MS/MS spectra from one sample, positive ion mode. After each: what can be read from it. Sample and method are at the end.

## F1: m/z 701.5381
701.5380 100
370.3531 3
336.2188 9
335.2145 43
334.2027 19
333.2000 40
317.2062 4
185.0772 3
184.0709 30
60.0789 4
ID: Fragments with one fitting formula: 60.0789 C3H10N+. Formula: undetermined. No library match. RT 1074 s. CE 20.

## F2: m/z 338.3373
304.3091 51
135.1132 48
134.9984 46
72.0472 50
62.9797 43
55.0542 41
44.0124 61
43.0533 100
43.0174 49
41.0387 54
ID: Ion formula probably C22H44NO+. A better scan would help confirm this. Confidence 0.78. RT 1071 s. CE 20.
Peak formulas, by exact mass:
  41.0387: C3H5+
  43.0174: C2H3O+
  43.0533: C3H7+
  44.0124: CH2NO+
  55.0542: C4H7+

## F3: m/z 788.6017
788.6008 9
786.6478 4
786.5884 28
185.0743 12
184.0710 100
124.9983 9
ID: Ion C44H87NO8P+, likely [M+H]+ of C44H86NO8P; structure open. A better scan would help confirm this. Confidence 0.79. The spectrum may be mixed. RT 1072 s. CE 20.
Peak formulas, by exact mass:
  124.9983: C2H6O4P+
  184.0710: C5H15NO4P+

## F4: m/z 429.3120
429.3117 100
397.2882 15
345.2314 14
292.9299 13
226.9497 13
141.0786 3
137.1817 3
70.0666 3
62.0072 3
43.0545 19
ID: Neutral losses: CH4O to 397.2882. Fragments with one fitting formula: 70.0666 C4H8N+, 43.0545 C3H7+. Possible markers: 70.0666 (proline immonium). Formula: undetermined. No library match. RT 1072 s. CE 20.

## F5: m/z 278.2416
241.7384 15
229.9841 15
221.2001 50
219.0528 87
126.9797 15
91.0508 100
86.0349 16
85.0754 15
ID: Ion formula probably C16H33NNaO+. This ion alone may not settle the call. Much of the strong signal is not assigned to this ion. RT 1075 s. CE 20.

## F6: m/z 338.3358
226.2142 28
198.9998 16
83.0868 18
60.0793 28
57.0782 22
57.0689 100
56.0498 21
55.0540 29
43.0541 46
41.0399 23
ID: Ion formula probably C22H44NO+. A better scan would help confirm this. Confidence 0.88. RT 1070 s. CE 20.
Peak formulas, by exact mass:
  41.0399: C3H5+
  43.0541: C3H7+
  55.0540: C4H7+
  56.0498: C3H6N+
  57.0689: C4H9+
  60.0793: C3H10N+
  83.0868: C6H11+
  226.2142: C14H28NO+

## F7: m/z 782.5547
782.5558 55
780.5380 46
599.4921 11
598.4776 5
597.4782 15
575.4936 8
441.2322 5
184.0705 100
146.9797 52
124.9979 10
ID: Ion formula probably C44H81NO8P+. Class: Glycerophospholipids. Confidence 0.70. RT 1074 s. CE 20.
Peak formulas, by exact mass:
  124.9979: C2H6O4P+
  184.0705: C5H15NO4P+

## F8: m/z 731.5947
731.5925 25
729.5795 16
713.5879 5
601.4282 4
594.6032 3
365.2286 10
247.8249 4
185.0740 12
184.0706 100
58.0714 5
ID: The ion is C41H84N2O6P+. Class: Sphingolipids. A better scan would help confirm this. Confidence 0.96. RT 1075 s. CE 20.
Peak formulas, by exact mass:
  184.0706: C5H15NO4P+
  713.5879: C41H82N2O5P+

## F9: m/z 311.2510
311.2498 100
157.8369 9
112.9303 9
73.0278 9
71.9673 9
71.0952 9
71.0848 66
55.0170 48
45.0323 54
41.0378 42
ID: Fragments with one fitting formula: 73.0278 C3H5O2+, 71.0848 C5H11+, 55.0170 C3H3O+, 45.0323 C2H5O+, 41.0378 C3H5+. Formula: undetermined. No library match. RT 1071 s. CE 20.

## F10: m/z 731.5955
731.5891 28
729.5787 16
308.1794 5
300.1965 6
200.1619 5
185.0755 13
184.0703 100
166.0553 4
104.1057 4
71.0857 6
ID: The ion is C41H84N2O6P+. Class: Sphingolipids. A better scan would help confirm this. Confidence 0.96. RT 1075 s. CE 20.
Peak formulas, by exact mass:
  71.0857: C5H11+
  184.0703: C5H15NO4P+
  200.1619: C11H22NO2+
  300.1965: C19H26NO2+

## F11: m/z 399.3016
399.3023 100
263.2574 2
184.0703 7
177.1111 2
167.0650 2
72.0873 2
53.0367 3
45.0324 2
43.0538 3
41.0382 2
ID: Fragments with one fitting formula: 45.0324 C2H5O+, 43.0538 C3H7+, 41.0382 C3H5+. Formula: undetermined. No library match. RT 1071 s. CE 20.

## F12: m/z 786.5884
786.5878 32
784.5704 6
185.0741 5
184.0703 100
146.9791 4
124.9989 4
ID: Ion formula probably C44H85NO8P+. A better scan would help confirm this. Confidence 0.82. RT 1070 s. CE 20.
Peak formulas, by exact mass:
  184.0703: C5H15NO4P+
  786.5878: C44H85NO8P+ (precursor)

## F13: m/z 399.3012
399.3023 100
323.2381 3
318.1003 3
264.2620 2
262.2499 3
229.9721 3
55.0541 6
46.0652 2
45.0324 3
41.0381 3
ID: Fragments with one fitting formula: 55.0541 C4H7+, 46.0652 C2H8N+, 45.0324 C2H5O+, 41.0381 C3H5+. Formula: undetermined. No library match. RT 1070 s. CE 20.

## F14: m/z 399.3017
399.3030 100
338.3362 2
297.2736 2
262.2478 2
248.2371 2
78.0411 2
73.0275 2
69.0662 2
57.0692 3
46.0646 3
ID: Fragments with one fitting formula: 73.0275 C3H5O2+, 57.0692 C4H9+, 46.0646 C2H8N+. Formula: undetermined. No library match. RT 1071 s. CE 20.

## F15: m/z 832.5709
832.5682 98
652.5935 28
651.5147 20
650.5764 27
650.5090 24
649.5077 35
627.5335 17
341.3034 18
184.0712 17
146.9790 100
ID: Ion formula probably C46H84NNaO8P+. A better scan would help confirm this. Confidence 0.72. RT 1071 s. CE 20.
Peak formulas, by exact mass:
  341.3034: C21H41O3+

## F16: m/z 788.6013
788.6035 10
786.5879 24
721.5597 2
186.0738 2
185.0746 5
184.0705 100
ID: Ion C44H87NO8P+, likely [M+H]+ of C44H86NO8P; structure open. Class: Glycerophospholipids. A better scan would help confirm this. Confidence 0.87. The spectrum may be mixed. RT 1071 s. CE 20.
Peak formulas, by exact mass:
  184.0705: C5H15NO4P+
  788.6035: C44H87NO8P+ (precursor)

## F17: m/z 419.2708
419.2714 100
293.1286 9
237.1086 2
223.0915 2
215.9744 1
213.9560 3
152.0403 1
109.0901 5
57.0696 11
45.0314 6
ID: Fragments with one fitting formula: 57.0696 C4H9+, 45.0314 C2H5O+. Formula: undetermined. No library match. RT 1075 s. CE 20.

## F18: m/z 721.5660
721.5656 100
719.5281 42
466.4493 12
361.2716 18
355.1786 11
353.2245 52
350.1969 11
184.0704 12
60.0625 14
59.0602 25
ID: Fragments with one fitting formula: 59.0602 C2H7N2+. Formula: undetermined. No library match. RT 1073 s. CE 20.

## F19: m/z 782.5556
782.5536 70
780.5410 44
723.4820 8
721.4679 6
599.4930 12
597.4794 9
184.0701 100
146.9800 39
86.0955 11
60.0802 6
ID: Fragments with one fitting formula: 86.0955 C5H12N+, 60.0802 C3H10N+. Formula: undetermined. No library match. RT 1074 s. CE 20.

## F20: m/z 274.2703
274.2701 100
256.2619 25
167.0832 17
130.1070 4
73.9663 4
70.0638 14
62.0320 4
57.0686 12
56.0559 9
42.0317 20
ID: The ion is C16H36NO2+. A better scan would help confirm this. Confidence 0.98. RT 1073 s. CE 20.
Peak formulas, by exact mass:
  42.0317: C2H4N+
  57.0686: C4H9+
  70.0638: C4H8N+
  256.2619: C16H34NO+
  274.2701: C16H36NO2+ (precursor)
Candidates, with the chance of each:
  Lauryldiethanolamine, CCCCCCCCCCCCN(CCO)CCO as [M+H]+, p=23%
  bis(2-hydroxyethyl)-methyl-undecylazanium, CCCCCCCCCCC[N+](C)(CCO)CCO as [M]+, p=8%
  Palmitic acid, CCCCCCCCCCCCCCCC(=O)O as [M+NH4]+, p=4%
  dihexyl-bis(2-hydroxyethyl)azanium, CCCCCC[N+](CCO)(CCO)CCCCCC as [M]+, p=4%
  CCCCCCCCCCCC[N+](C)(CO)CCO as [M]+ (in silico), p=3%
  other, p=58%

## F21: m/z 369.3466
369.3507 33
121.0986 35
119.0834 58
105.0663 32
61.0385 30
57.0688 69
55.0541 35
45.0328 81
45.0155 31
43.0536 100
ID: Fragments with one fitting formula: 57.0688 C4H9+, 55.0541 C4H7+, 45.0328 C2H5O+, 43.0536 C3H7+. Candidate ion formulas, none certain: C22H45N2O2+ 0.36. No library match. RT 1075 s. CE 20.

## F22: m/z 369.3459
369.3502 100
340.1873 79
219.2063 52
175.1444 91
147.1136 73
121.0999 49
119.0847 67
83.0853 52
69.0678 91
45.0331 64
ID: Fragments with one fitting formula: 83.0853 C6H11+, 69.0678 C5H9+, 45.0331 C2H5O+. Formula: undetermined. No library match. RT 1072 s. CE 20.

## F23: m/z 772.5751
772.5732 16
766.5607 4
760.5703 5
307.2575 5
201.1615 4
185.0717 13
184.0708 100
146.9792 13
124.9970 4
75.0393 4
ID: Ion formula probably C43H83NO8P+. RT 1073 s. CE 20.
Peak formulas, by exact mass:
  184.0708: C5H15NO4P+
  201.1615: C15H21+
  772.5732: C43H83NO8P+ (precursor)

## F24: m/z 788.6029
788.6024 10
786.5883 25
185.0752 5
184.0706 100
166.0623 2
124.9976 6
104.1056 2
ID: Ion C44H87NO8P+, likely [M+H]+ of C44H86NO8P; structure open. Class: Glycerophospholipids. A better scan would help confirm this. Confidence 0.88. RT 1071 s. CE 20.
Peak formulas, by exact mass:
  124.9976: C2H6O4P+
  184.0706: C5H15NO4P+

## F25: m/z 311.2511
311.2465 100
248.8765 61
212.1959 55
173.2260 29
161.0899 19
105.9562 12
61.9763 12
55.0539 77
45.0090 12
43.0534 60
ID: Fragments with one fitting formula: 55.0539 C4H7+, 43.0534 C3H7+. Formula: undetermined. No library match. RT 1071 s. CE 20.

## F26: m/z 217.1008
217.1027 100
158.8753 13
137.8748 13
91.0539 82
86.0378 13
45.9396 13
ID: Candidate ion formulas, none certain: C17H13+ 0.11. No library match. RT 1072 s. CE 20.

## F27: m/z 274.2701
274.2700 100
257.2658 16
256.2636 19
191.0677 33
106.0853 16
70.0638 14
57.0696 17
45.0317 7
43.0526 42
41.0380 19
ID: The ion is C16H36NO2+. A better scan would help confirm this. Confidence 0.98. RT 1075 s. CE 20.
Peak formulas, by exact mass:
  41.0380: C3H5+
  43.0526: C3H7+
  45.0317: C2H5O+
  57.0696: C4H9+
  256.2636: C16H34NO+
  274.2700: C16H36NO2+ (precursor)

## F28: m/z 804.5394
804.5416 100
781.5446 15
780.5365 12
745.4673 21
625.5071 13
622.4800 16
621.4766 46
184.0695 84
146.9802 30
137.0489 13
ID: Ion formula probably C46H79NO8P+. A better scan would help confirm this. RT 1073 s. CE 20.

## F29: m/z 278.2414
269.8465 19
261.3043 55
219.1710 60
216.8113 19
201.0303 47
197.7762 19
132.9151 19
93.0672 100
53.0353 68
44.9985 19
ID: Ion formula probably C16H33NNaO+. This ion alone may not settle the call. Confidence 0.66. RT 1074 s. CE 20.
Peak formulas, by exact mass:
  219.1710: C13H24NaO+

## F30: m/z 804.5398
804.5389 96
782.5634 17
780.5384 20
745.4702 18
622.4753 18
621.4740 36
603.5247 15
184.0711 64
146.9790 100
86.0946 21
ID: Neutral losses: C3H9N to 745.4702. Fragments with one fitting formula: 86.0946 C5H12N+. Formula: undetermined. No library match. RT 1071 s. CE 20.

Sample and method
Organism or sample type: Homo sapiens
Instrument: Bruker TIMS tof MS
This injection: material: urine; extract: untreated raw urine; factor: Metabolite peak Area; chromatography: Reversed phase; Bruker Intensity Solo 1.8 C18-2 (2.1 × 100 mm 1.8 μm 90 Å); sample source: Urine
Study: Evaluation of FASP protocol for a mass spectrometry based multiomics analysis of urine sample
